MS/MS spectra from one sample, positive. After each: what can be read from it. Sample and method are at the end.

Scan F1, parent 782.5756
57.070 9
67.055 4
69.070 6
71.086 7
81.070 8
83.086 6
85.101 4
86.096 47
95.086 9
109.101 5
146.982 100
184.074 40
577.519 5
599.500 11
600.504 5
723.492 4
By mass alone: 95.086 C7H11+, 86.096 C5H12N+, 83.086 C6H11+, 81.070 C6H9+, 71.086 C5H11+, 69.070 C5H9+, 57.070 C4H9+. Retention time: 465 s.

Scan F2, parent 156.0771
59.061 7 C2H7N2+ (C4H3NO2 lost)
69.045 40 C3H5N2+ (C3H5NO2 lost)
70.065 11 C4H8N+ (C2H2N2O2 lost)
72.081 10 C4H10N+ (C2N2O2 lost)
85.076 10 C4H9N2+ (C2HNO2 lost)
87.055 14 C3H7N2O+ (C3H3NO lost)
87.092 8
97.076 17 C5H9N2+ (CHNO2 lost)
98.096 18
110.071 100 C5H8N3+ (CH2O2 lost)
111.076 7
111.092 20
112.087 11 C5H10N3+ (CO2 lost)
113.108 7
114.103 21
138.103 11
139.123 13
140.120 7
[M+H]+ of C6H9N3O2; best candidate, uncertain: histidine, NC(Cc1c[nH]cn1)C(=O)O. (p = 0.63). Retention time: 410 s.
Ranked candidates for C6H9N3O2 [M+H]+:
  histidine, NC(Cc1c[nH]cn1)C(=O)O 0.63
  other 0.37

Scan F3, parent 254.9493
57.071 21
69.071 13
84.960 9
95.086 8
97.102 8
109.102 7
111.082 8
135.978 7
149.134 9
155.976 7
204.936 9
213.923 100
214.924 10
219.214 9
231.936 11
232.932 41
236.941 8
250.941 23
Probably not a sample metabolite as such: iron adduct ion, FeC4H9NO6S+. (p = 0.72). Retention time: 540 s.

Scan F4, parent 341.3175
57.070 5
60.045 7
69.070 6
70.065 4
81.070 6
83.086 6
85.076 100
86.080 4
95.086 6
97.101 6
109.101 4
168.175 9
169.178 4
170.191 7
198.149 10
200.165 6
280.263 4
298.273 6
Candidate ion formulas, none certain: C20H41N2O2+, score 0.85. Top candidate: [M+H]+ of C20H40N2O2. If C20H41N2O2+: fragments: 298.273 C18H36NO2+, 280.263 C18H34NO+, 200.165 C11H22NO2+, 198.149 C11H20NO2+, 170.191 C11H24N+, 168.175 C11H22N+, 109.101 C8H13+, 97.101 C7H13+, 95.086 C7H11+, 85.076 C4H9N2+, 83.086 C6H11+, 81.070 C6H9+, 70.065 C4H8N+, 69.070 C5H9+, 60.045 C2H6NO+, 57.070 C4H9+. Retention time: 351 s.

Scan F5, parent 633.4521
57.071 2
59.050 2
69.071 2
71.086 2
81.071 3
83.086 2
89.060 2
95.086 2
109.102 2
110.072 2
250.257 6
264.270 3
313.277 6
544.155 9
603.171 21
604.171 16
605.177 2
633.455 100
Ion formula C32H66NaO10+; adduct and structure open. Another ion of the same compound would help confirm this. Retention time: 345 s.

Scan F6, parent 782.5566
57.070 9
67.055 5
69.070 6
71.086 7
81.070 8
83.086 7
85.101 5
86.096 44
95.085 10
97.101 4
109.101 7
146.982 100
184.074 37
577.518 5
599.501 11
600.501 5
By mass alone: 109.101 C8H13+, 95.085 C7H11+, 86.096 C5H12N+, 83.086 C6H11+, 81.070 C6H9+, 71.086 C5H11+, 69.070 C5H9+, 57.070 C4H9+. Retention time: 363 s.

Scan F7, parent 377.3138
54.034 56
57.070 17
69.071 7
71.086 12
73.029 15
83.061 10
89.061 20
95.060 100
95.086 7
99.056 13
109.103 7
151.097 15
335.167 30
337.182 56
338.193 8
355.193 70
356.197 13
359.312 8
By mass alone: 99.056 C4H7N2O+, 95.086 C7H11+, 95.060 C5H7N2+, 89.061 C4H9O2+, 83.061 C4H7N2+, 73.029 C3H5O2+, 71.086 C5H11+, 69.071 C5H9+, 57.070 C4H9+, 54.034 C3H4N+. Often a marker: 89.061 (polyethylene glycol unit); isomers are possible. Retention time: 353 s.

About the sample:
Sample origin: Mus musculus
Instrument: Q-Exactive
Preparation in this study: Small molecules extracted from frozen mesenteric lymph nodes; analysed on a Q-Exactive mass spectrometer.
Treatment: IHH exposure in chamber
Latitude and longitude as deposited: 32.84 N, 117.26 W
Material: mesenteric lymph node
Time: 6 weeks
Genotype: LDLR knockout
Medium: high-fat diet
Data set: Mouse Mesenteric Lymph Node Metabolites
Tags: Mouse, Lymph Node
MassIVE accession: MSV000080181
